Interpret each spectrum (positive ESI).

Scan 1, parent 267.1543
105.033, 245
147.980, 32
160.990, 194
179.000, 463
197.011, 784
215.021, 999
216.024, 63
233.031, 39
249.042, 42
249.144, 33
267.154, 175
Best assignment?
Composition C13H24NaO4+; not identified further. This scan alone may not settle the call. Some main peaks are unassigned, so the spectrum may be mixed. Elutes at 5.9 min.

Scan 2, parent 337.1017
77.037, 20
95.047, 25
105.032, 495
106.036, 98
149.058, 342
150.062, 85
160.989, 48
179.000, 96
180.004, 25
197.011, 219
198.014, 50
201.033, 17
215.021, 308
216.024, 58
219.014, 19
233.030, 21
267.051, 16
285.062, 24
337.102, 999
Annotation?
[M+Na]+ of C18H18O5, probably Diethylene glycol dibenzoate, O=C(OCCOCCOC(=O)c1ccccc1)c1ccccc1. This scan alone may not settle the call. Elutes at 6.0 min.
Ranked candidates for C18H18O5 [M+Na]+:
- Diethylene glycol dibenzoate, O=C(OCCOCCOC(=O)c1ccccc1)c1ccccc1 (82%)
- none of these (18%)
Assigned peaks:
- 95.047 C4H8NaO+
- 149.058 C7H10NaO2+
- 337.102 C18H18NaO5+ precursor

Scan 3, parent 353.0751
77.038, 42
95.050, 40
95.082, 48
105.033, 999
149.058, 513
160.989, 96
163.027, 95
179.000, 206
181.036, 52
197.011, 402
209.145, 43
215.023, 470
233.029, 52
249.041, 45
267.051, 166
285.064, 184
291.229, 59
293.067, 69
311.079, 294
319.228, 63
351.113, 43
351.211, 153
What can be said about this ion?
Ranked ion formulas (unconfirmed): C11H18N2O9P+ (score 0.14, explains 81%). Elutes at 6.0 min.

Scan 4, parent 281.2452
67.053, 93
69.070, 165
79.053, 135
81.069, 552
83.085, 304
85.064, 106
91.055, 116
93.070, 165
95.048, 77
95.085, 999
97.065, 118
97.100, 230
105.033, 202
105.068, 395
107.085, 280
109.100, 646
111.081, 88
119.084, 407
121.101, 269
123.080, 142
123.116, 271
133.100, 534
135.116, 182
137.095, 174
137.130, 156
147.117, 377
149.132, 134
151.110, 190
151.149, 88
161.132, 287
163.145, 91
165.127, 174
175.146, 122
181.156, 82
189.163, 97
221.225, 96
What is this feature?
Best ion formula, uncertain: C18H33O2+. This scan alone may not settle the call. Elutes at 6.1 min.
Assigned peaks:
- 67.053 C5H7+
- 69.070 C5H9+
- 79.053 C6H7+
- 81.069 C6H9+
- 83.085 C6H11+
- 85.064 C5H9O+
- 91.055 C7H7+
- 93.070 C7H9+
- 95.048 C6H7O+
- 95.085 C7H11+
- 97.065 C6H9O+
- 97.100 C7H13+
- 105.068 C8H9+
- 107.085 C8H11+
- 109.100 C8H13+
- 111.081 C7H11O+
- 119.084 C9H11+
- 121.101 C9H13+
- 123.080 C8H11O+
- 123.116 C9H15+
- 133.100 C10H13+
- 135.116 C10H15+
- 137.095 C9H13O+
- 147.117 C11H15+
- 149.132 C11H17+
- 151.149 C11H19+
- 165.127 C11H17O+
- 221.225 C16H29+ loss of C2H4O2

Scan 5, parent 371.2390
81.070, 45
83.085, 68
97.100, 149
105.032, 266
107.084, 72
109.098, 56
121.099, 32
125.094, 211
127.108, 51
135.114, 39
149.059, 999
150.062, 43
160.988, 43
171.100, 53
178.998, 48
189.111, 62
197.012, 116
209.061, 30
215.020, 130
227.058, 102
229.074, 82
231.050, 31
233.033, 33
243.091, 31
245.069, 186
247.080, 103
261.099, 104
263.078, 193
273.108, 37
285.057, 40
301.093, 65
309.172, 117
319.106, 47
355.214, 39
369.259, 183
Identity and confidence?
Low-mass fragments fit 97.100 C7H13+, 83.085 C6H11+. Elutes at 6.1 min.

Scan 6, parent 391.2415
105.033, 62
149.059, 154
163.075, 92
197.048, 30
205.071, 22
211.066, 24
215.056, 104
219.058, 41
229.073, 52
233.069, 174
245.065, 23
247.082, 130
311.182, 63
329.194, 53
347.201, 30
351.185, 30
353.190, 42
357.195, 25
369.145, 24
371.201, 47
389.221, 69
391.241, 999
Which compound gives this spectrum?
Best ion formula, uncertain: C21H36NaO5+. Another ion of the same compound would help confirm this. Elutes at 6.3 min.

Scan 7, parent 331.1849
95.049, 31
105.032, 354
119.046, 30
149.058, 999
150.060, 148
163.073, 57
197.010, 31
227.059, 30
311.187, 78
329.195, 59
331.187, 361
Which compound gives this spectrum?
Best ion formula, uncertain: C18H28NaO4+. Another ion of the same compound would help confirm this. Elutes at 6.4 min.
Assigned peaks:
- 163.073 C8H12NaO2+
- 331.187 C18H28NaO4+ precursor

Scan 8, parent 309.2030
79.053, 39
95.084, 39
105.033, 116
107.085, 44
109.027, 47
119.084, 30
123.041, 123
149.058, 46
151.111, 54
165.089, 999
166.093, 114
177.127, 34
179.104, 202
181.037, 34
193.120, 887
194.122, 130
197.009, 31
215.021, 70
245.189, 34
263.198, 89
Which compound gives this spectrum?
Best ion formula, uncertain: C18H29O4+. This scan alone may not settle the call. Elutes at 6.4 min.
Assigned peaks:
- 105.033 C7H5O+
- 107.085 C8H11+
- 109.027 C6H5O2+
- 149.058 C9H9O2+
- 151.111 C10H15O+
- 165.089 C10H13O2+
- 193.120 C12H17O2+

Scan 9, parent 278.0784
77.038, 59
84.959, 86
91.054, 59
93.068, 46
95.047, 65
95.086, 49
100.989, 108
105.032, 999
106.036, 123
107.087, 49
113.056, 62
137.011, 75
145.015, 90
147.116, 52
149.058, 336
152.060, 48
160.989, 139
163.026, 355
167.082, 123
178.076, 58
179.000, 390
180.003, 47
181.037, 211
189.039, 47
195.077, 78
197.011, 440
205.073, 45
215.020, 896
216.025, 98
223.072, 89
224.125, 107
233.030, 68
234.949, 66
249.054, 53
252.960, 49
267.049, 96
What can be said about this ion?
Ranked ion formulas (unconfirmed): C12H12N3O5+ (score 0.23, explains 78%). Elutes at 6.4 min.

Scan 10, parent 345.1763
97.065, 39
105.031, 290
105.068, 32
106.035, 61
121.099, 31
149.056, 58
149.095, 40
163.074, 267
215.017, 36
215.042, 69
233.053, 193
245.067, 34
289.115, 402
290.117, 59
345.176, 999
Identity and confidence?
Best ion formula, uncertain: C15H31NaO5P+. This scan alone may not settle the call. Elutes at 6.5 min.
Ranked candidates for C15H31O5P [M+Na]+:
- butyl 3-dibutoxyphosphorylpropanoate, CCCCOC(=O)CCP(=O)(OCCCC)OCCCC (29%)
- butyl 2-dibutoxyphosphorylpropanoate, CCCCOC(=O)C(C)P(=O)(OCCCC)OCCCC (4%)
- none of these (67%)
Assigned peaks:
- 97.065 C6H9O+
- 215.042 C7H13NaO4P+
- 233.053 C7H15NaO5P+
- 289.115 C11H23NaO5P+ loss of C4H8

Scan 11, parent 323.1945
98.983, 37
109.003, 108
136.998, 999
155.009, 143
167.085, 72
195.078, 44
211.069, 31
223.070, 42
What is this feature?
Best ion formula, uncertain: C15H32O5P+. This scan alone may not settle the call. Elutes at 6.5 min.
Ranked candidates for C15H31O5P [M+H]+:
- butyl 3-dibutoxyphosphorylpropanoate, CCCCOC(=O)CCP(=O)(OCCCC)OCCCC (22%)
- butyl 2-dibutoxyphosphorylpropanoate, CCCCOC(=O)C(C)P(=O)(OCCCC)OCCCC (4%)
- none of these (74%)
Assigned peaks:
- 109.003 C2H6O3P+
- 136.998 C3H6O4P+
- 195.078 C7H16O4P+

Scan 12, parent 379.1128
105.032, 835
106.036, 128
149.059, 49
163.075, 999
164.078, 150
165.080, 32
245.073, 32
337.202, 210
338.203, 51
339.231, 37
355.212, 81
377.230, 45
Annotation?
Likely formula C20H20O6 ([M+Na]+, ion C20H20NaO6+). This scan alone may not settle the call. Elutes at 6.7 min.

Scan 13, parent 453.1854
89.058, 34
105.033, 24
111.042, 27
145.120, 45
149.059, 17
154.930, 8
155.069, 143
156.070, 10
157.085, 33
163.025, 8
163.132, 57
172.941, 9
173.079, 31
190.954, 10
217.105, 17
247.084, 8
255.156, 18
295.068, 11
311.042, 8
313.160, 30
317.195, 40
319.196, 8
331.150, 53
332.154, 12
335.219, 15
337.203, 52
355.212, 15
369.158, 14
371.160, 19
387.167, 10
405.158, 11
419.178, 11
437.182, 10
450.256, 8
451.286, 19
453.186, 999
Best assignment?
Best ion formula, uncertain: C24H30NaO7+. This scan alone may not settle the call. Elutes at 6.7 min.
Ranked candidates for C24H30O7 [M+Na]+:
- CC(COCCOCCOCC(C)OC(=O)c1ccccc1)OC(=O)c1ccccc1 (16%)
- none of these (84%)
Assigned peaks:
- 105.033 C7H5O+
- 163.025 C5H7O6+
- 163.132 C8H19O3+
- 217.105 C8H18NaO5+
- 247.084 C10H15O7+
- 255.156 C12H24NaO4+
- 331.150 C17H24NaO5+
- 453.186 C24H30NaO7+ precursor

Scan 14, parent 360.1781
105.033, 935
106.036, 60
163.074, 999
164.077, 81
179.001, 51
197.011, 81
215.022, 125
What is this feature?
Tentatively Di(propylene glycol) dibenzoate, CC(COCC(C)OC(=O)c1ccccc1)OC(=O)c1ccccc1 (C20H22O5, [M+NH4]+). Elutes at 6.7 min.
Ranked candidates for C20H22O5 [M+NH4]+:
- Di(propylene glycol) dibenzoate, CC(COCC(C)OC(=O)c1ccccc1)OC(=O)c1ccccc1 (62%)
- 2-(2-benzoyloxypropoxy)propyl benzoate, CC(COC(=O)c1ccccc1)OCC(C)OC(=O)c1ccccc1 (14%)
- 2-(1-benzoyloxypropan-2-yloxy)propyl benzoate, CC(COC(=O)c1ccccc1)OC(C)COC(=O)c1ccccc1 (6%)
- 3-(3-benzoyloxypropoxy)propyl benzoate, O=C(OCCCOCCCOC(=O)c1ccccc1)c1ccccc1 (4%)
- none of these (14%)
Assigned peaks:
- 105.033 C7H5O+
- 163.074 C10H11O2+

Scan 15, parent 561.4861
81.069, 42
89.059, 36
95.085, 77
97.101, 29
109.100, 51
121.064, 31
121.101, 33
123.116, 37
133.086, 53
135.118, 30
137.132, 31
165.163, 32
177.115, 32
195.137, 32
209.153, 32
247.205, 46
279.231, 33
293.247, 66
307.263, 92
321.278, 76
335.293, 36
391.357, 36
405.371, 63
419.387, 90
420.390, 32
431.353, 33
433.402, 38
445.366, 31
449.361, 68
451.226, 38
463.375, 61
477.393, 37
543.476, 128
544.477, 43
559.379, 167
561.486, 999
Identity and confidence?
Composition C36H65O4+; not identified further. Elutes at 6.8 min.
Assigned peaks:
- 81.069 C6H9+
- 95.085 C7H11+
- 97.101 C7H13+
- 109.100 C8H13+
- 121.064 C8H9O+
- 121.101 C9H13+
- 123.116 C9H15+
- 135.118 C10H15+
- 137.132 C10H17+
- 165.163 C12H21+
- 195.137 C12H19O2+
- 209.153 C13H21O2+
- 247.205 C17H27O+
- 279.231 C18H31O2+
- 293.247 C19H33O2+
- 307.263 C20H35O2+
- 321.278 C21H37O2+
- 335.293 C22H39O2+
- 391.357 C26H47O2+
- 405.371 C27H49O2+
- 419.387 C28H51O2+
- 431.353 C28H47O3+
- 433.402 C29H53O2+
- 445.366 C29H49O3+
- 449.361 C28H49O4+
- 463.375 C29H51O4+ loss of C7H14
- 477.393 C30H53O4+ loss of C6H12
- 543.476 C36H63O3+ loss of H2O
- 561.486 C36H65O4+ precursor

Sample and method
Source: Homo sapiens
Instrument: impact
Method: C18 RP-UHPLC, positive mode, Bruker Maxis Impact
Title: SEED - Disease-associated microbial species, for disease diagnosis and preventionof Type I diabetes
Accession: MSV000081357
